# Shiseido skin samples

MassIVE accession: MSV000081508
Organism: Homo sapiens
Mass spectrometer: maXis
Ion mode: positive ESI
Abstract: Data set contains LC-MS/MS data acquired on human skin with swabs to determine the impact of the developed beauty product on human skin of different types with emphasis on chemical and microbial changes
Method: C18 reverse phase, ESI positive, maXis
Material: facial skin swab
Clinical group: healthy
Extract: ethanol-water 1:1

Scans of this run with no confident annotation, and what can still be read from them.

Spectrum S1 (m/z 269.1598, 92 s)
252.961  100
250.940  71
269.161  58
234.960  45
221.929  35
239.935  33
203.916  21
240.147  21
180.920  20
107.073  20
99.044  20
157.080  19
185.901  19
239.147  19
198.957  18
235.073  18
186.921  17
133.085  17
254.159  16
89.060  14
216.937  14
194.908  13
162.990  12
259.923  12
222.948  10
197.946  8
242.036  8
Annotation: Tentative composition C11H25O7+. This scan alone may not settle the call. Much of the strong signal is not assigned to this ion.

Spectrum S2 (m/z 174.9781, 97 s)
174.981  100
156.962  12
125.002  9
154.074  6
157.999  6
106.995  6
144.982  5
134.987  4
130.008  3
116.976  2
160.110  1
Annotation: Likely inorganic or metal-containing ion. This scan alone may not settle the call.

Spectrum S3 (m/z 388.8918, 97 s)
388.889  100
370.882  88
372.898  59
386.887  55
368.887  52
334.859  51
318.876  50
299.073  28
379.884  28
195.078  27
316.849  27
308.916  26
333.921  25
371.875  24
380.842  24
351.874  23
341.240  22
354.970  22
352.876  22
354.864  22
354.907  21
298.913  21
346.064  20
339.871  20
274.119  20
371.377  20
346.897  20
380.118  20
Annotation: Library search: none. No formula scored well. Mass differences fit H2O to 370.882, HF to 368.887, H2S to 354.907, 3 H2O to 334.859.

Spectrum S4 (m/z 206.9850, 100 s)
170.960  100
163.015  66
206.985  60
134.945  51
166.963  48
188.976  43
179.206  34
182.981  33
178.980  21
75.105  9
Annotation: Likely inorganic or metal-containing ion. This scan alone may not settle the call.

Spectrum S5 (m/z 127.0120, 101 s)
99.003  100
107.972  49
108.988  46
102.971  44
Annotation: Likely inorganic or metal-containing ion.

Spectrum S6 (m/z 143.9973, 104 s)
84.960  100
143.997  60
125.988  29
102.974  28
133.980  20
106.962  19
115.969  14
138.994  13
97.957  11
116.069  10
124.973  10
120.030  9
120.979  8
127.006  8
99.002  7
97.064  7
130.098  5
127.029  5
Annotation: Likely inorganic or metal-containing ion.

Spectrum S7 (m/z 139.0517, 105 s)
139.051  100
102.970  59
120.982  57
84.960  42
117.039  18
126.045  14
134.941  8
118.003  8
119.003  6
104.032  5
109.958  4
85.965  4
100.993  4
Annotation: Likely inorganic or metal-containing ion.

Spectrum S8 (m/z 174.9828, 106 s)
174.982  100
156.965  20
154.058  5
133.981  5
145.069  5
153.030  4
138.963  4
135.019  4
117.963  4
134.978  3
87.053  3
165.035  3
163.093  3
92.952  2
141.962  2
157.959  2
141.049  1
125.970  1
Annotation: Likely inorganic or metal-containing ion. This scan alone may not settle the call.

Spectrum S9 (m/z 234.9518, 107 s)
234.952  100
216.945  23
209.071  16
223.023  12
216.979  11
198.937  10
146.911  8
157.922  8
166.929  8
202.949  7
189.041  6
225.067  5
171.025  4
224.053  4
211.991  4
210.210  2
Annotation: Likely inorganic or metal-containing ion. This scan alone may not settle the call.

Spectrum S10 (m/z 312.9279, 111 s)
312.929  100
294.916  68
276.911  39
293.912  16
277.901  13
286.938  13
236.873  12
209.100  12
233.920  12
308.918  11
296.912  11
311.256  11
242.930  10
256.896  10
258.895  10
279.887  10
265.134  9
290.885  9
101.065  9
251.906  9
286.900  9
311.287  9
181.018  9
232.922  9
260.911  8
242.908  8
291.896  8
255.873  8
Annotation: Likely inorganic or metal-containing ion. This scan alone may not settle the call.

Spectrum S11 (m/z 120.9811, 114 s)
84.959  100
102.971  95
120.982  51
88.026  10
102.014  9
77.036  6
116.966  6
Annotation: Likely inorganic or metal-containing ion. This scan alone may not settle the call.

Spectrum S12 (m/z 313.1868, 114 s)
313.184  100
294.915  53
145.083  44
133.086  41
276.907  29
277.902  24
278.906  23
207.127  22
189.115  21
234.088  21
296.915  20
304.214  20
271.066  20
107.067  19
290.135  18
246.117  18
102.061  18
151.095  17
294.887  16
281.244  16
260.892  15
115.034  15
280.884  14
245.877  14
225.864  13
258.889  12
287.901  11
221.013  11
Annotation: Tentative composition C13H29O8+. This scan alone may not settle the call. Much of the strong signal is not assigned to this ion.

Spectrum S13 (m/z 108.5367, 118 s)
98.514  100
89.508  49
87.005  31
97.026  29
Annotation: Likely inorganic or metal-containing ion. This scan alone may not settle the call.

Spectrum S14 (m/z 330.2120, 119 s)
313.187  100 (C13H29O8+ (NH3 lost))
312.932  19
314.198  12
133.086  12 (C6H13O3+)
101.062  10
313.927  8
276.890  7
258.897  7
294.915  6
211.960  6
317.935  5
315.186  5
265.892  4
313.897  4
Annotation: Tentative composition C13H32NO8+. Another ion of the same compound would help confirm this.

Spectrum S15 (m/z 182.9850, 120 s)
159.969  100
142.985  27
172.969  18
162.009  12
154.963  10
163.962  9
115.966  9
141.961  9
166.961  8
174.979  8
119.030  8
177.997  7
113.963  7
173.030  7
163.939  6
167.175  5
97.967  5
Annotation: Likely inorganic or metal-containing ion. This scan alone may not settle the call.
